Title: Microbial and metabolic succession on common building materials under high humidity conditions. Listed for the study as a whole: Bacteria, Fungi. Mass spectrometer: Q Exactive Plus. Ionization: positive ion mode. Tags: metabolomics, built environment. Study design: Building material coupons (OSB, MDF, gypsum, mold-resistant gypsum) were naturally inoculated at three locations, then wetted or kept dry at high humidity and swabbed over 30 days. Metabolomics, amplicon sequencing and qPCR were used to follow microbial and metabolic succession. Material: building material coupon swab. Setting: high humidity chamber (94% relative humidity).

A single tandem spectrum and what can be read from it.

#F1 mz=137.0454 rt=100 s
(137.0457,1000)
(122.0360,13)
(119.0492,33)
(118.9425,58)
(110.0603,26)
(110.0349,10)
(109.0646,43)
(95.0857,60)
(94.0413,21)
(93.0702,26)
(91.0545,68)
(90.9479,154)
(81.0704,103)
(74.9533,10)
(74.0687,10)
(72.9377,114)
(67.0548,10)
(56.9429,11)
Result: Likely formula C5H4N4O ([M+H]+, ion C5H5N4O+).
